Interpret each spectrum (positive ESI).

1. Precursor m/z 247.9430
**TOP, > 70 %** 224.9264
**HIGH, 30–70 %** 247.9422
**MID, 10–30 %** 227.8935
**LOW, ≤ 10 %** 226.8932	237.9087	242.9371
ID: Reads as inorganic or metal-containing ion. Estimated probability 0.80. Elutes at 849 s.

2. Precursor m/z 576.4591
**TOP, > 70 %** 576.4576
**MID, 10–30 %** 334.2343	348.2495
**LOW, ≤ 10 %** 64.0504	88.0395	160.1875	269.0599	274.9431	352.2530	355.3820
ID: [M+Na]+ of C33H63NO5; a weak lead is NAGly 15:0/16:0, CCCCCCCCCCCCCCC(=O)OC(CCCCCCCC)CCCCCCC(=O)NCC(=O)O or something close to it. Likely class: Carboxylic acids and derivatives. Estimated probability 0.68. Elutes at 829 s.
Structure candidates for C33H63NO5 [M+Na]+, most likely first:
- 0.12 NAGly 15:0/16:0, CCCCCCCCCCCCCCC(=O)OC(CCCCCCCC)CCCCCCC(=O)NCC(=O)O
- 0.06 2-(9-tetradecanoyloxyheptadecanoylamino)acetic acid, CCCCCCCCCCCCCC(=O)OC(CCCCCCCC)CCCCCCCC(=O)NCC(=O)O
- 0.05 CC(C)CCCCCCCCCCCC(CC(=O)NCC(=O)O)OC(=O)CCCCCCCCCCC(C)C
- 0.03 Topostin B-553, CCCCCCCCCCCCCC(CC(=O)NCC(=O)O)OC(=O)CCCCCCCCCCCC(C)C
- 0.74 something else
Assigned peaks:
- 576.4576: precursor
- 348.2495: C19H35NNaO3+
- 334.2343: C18H33NNaO3+
- 88.0395: C3H6NO2+

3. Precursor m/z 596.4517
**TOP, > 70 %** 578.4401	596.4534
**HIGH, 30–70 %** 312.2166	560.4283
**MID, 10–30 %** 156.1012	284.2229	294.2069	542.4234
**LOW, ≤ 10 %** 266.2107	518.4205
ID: Precursor loses H2O to 578.4401, 2 H2O to 560.4283. By mass alone: 156.1012 C8H14NO2+. Elutes at 520 s.

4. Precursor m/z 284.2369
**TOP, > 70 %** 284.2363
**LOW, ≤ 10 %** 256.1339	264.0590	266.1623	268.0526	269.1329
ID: Tentative composition C20H30N+. Elutes at 541 s.

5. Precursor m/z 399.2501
**TOP, > 70 %** 199.0722	399.2531
**MID, 10–30 %** 57.0694	83.0849	101.0954	109.1005	133.1006	143.0096	299.1601	381.2419
ID: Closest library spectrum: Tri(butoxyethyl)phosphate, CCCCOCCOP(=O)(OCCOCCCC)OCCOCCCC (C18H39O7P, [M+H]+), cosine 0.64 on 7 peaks; too weak to name it. Tentative formulas, best first: C18H40O7P+ 0.77; C23H36NaO4+ 0.16. Top candidate: [M+H]+ of C18H39O7P. Assuming C18H40O7P+: main product ions: 299.1601 C12H28O6P+, 199.0722 C6H16O5P+, 143.0096 C2H8O5P+, 133.1006 C10H13+, 109.1005 C8H13+, 101.0954 C6H13O+, 83.0849 C6H11+, 57.0694 C4H9+. Elutes at 584 s.

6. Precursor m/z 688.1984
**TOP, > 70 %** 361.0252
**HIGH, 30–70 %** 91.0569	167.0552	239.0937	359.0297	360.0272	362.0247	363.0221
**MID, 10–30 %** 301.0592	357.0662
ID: By mass alone: 167.0552 C6H7N4O2+. Elutes at 810 s.

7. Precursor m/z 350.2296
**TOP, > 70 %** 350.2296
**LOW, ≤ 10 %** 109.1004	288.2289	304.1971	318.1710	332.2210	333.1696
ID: Tentative composition C18H33NNaO4+. Estimated probability 0.68. Elutes at 483 s.
Assigned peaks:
- 350.2296: precursor
- 288.2289: C17H31NNaO+ (CH2O3 lost)
- 109.1004: C8H13+

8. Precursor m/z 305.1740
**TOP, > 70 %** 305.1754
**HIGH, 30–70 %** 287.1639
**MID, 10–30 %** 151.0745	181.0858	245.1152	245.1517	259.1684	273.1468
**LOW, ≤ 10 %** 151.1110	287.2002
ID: Precursor loses CH4O to 273.1468, CH2O2 to 259.1684, C2H4O2 to 245.1517. By mass alone: 151.1110 C10H15O+. Elutes at 489 s.

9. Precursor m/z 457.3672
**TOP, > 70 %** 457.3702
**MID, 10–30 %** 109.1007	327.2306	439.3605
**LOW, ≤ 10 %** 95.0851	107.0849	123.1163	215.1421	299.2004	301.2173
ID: By mass alone: 123.1163 C9H15+, 109.1007 C8H13+, 107.0849 C8H11+, 95.0851 C7H11+. Elutes at 631 s.

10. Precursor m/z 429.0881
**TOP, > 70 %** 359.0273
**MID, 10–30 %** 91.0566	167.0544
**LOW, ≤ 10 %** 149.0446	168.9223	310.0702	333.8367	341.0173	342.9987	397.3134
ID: Reads as siloxane background ion. Estimated probability 0.95. Elutes at 690 s.

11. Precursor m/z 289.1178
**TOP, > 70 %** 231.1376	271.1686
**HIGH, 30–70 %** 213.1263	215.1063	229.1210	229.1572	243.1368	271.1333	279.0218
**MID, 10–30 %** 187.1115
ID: Tentative composition C15H17N2O4+. The call may need more than this one scan. Elutes at 407 s.

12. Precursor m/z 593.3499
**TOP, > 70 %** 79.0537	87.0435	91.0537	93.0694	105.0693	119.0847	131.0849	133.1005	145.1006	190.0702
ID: By mass alone: 145.1006 C11H13+, 133.1005 C10H13+, 131.0849 C10H11+, 119.0847 C9H11+, 105.0693 C8H9+, 93.0694 C7H9+, 91.0537 C7H7+, 87.0435 C4H7O2+, 79.0537 C6H7+. Possible markers: 91.0537 (benzyl or tropylium). Elutes at 556 s.

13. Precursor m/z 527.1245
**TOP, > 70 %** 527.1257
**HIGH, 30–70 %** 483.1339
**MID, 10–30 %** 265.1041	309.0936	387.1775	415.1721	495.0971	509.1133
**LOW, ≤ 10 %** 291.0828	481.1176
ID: Tentative formulas, best first: C23H28ClN2O8S+ 0.26; C24H28KN2O7S+ 0.10. Precursor loses H2O to 509.1133, CH4O to 495.0971, CO2 to 483.1339, CH2O2 to 481.1176. Elutes at 387 s.

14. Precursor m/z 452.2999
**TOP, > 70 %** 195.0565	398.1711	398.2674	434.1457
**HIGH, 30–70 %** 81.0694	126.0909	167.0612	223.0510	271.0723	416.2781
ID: Precursor loses 2 H2O to 416.2781, 3 H2O to 398.2674. By mass alone: 126.0909 C7H12NO+, 81.0694 C6H9+. Elutes at 357 s.

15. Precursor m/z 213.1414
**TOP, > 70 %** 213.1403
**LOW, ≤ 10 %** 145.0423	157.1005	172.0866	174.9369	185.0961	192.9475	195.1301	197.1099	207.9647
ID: Precursor loses H2O to 195.1301. Elutes at 838 s.

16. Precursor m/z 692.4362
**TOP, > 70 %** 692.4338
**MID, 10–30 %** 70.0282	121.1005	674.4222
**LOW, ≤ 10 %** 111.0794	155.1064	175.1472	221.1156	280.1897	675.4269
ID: Precursor loses H2O to 674.4222. By mass alone: 155.1064 C9H15O2+, 121.1005 C9H13+, 70.0282 C3H4NO+. Elutes at 488 s.

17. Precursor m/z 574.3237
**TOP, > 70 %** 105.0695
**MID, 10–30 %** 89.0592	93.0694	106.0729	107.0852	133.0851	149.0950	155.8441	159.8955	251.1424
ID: By mass alone: 149.0950 C10H13O+, 133.0851 C6H13O3+, 107.0852 C8H11+, 105.0695 C8H9+, 93.0694 C7H9+, 89.0592 C4H9O2+. Possible markers: 133.0851 (polyethylene glycol unit), 89.0592 (polyethylene glycol unit). Elutes at 605 s.

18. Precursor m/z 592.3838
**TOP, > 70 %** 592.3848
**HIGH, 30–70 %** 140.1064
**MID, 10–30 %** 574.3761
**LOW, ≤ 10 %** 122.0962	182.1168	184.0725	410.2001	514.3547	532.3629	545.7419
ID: Tentative composition C33H54NO8+. This scan alone may not settle the call. Estimated probability 0.89. Elutes at 373 s.
Assigned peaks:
- 592.3848: precursor
- 182.1168: C10H16NO2+
- 140.1064: C8H14NO+
- 122.0962: C8H12N+

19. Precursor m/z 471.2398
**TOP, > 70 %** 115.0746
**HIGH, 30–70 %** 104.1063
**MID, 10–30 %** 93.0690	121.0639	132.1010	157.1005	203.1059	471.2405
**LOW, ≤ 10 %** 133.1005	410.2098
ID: By mass alone: 157.1005 C12H13+, 133.1005 C10H13+, 132.1010 C6H14NO2+, 121.0639 C8H9O+, 115.0746 C6H11O2+, 104.1063 C5H14NO+, 93.0690 C7H9+. Possible markers: 104.1063 (choline). Elutes at 354 s.

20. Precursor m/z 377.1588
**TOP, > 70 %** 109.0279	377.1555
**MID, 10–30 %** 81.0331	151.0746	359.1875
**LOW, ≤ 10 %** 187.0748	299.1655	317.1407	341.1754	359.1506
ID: Ion formula C20H25O7+; adduct and structure open. This scan alone may not settle the call. Estimated probability 0.93. Elutes at 411 s.
Structure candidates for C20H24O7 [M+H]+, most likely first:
- 0.08 Diosbulbin A, COC(=O)C1CC(O)CC2C1C1CC3(OC(c4ccoc4)CC23C)C(=O)O1
- 0.03 Diosbulbin F, COC(=O)C1CC(O)CC2C1C(=O)CC1C(=O)OC(c3ccoc3)CC12C
- 0.89 something else
Assigned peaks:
- 377.1555: precursor
- 187.0748: C12H11O2+
- 151.0746: C9H11O2+
- 109.0279: C6H5O2+
- 81.0331: C5H5O+

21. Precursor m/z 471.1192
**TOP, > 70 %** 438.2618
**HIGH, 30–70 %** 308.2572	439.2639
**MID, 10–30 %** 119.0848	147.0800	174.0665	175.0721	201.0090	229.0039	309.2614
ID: By mass alone: 119.0848 C9H11+. Elutes at 429 s.

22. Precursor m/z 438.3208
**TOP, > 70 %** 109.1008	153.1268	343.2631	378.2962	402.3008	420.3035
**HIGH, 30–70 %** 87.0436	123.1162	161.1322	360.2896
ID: Ion formula C25H44NO5+; adduct and structure open. Estimated probability 0.99. Elutes at 610 s.
Assigned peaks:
- 161.1322: C12H17+
- 153.1268: C10H17O+
- 123.1162: C9H15+
- 109.1008: C8H13+
- 87.0436: C4H7O2+

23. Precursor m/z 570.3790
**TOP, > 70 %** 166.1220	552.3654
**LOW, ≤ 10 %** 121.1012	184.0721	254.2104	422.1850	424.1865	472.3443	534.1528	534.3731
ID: Precursor loses H2O to 552.3654. By mass alone: 166.1220 C10H16NO+. Elutes at 437 s.

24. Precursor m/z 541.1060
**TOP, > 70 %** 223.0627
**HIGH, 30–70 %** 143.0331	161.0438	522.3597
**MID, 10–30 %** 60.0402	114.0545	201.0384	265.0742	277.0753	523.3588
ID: By mass alone: 161.0438 C6H9O5+, 143.0331 C6H7O4+, 114.0545 C5H8NO2+. Elutes at 449 s.

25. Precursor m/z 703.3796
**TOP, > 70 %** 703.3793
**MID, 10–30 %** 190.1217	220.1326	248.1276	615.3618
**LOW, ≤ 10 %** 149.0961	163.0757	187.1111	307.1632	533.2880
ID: No annotation. Elutes at 352 s.

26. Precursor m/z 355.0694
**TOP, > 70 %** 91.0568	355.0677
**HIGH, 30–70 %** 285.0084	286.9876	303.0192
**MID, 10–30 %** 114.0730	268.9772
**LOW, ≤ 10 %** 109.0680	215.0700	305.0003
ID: Reads as siloxane background ion. This scan alone may not settle the call. Estimated probability 0.93. Elutes at 954 s.

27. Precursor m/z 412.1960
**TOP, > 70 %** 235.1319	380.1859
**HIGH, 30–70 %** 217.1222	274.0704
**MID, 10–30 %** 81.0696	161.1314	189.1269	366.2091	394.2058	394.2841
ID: By mass alone: 161.1314 C12H17+, 81.0696 C6H9+. Elutes at 546 s.

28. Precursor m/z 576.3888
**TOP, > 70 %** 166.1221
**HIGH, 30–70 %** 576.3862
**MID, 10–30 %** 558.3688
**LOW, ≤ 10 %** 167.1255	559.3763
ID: Tentative formulas, best first: C33H54NO7+ 0.31. By mass alone: 166.1221 C10H16NO+. Elutes at 356 s.

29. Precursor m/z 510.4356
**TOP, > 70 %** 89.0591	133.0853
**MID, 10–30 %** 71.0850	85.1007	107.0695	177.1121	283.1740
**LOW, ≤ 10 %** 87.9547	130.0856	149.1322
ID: [M+NH4]+ of C27H56O7; a weak lead is CCCCCCCCCCCCCCCOCCOCCOCCOCCOCCOCCO or something close to it. Likely class: Organooxygen compounds. Estimated probability 0.61. Elutes at 663 s.
Structure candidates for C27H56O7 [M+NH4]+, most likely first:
- 0.61 CCCCCCCCCCCCCCCOCCOCCOCCOCCOCCOCCO
- 0.39 something else
Assigned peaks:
- 283.1740: C12H27O7+
- 149.1322: C11H17+
- 107.0695: C4H11O3+
- 85.1007: C6H13+
- 71.0850: C5H11+

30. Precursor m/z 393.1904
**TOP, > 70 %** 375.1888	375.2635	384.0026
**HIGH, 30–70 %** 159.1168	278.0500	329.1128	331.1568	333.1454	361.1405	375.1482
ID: Tentative composition C21H29O7+. Elutes at 323 s.

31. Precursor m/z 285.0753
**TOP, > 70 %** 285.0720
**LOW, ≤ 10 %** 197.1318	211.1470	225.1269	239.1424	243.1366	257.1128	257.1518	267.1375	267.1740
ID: Not annotated. Elutes at 478 s.

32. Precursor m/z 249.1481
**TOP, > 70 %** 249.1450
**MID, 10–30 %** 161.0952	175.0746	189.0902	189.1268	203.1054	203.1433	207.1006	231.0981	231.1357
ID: Precursor loses H2O to 231.1357, CH2O2 to 203.1433, C2H6O to 203.1054, C2H4O2 to 189.1268. Elutes at 903 s.

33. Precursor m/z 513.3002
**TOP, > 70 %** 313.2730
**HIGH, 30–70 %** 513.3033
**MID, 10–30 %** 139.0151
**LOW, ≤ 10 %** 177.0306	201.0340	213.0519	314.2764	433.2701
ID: Tentative formulas, best first: C29H46NaO4S+ 0.15. Elutes at 563 s.

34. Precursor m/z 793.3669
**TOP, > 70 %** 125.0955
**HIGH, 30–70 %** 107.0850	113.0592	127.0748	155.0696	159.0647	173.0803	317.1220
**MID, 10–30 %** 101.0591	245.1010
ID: By mass alone: 173.0803 C8H13O4+, 159.0647 C7H11O4+, 155.0696 C8H11O3+, 127.0748 C7H11O2+, 125.0955 C8H13O+, 113.0592 C6H9O2+, 107.0850 C8H11+, 101.0591 C5H9O2+. Elutes at 414 s.

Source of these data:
Source given for the study: environmental samples
Mass spectrometer: LTQ Orbitrap Elite
Run details: setting: coastal pier, diel sampling; extract: PPL solid-phase extraction; method: positive mode DDA LC-MS/MS, LTQ Orbitrap Elite; material: seawater dissolved organic matter
Project: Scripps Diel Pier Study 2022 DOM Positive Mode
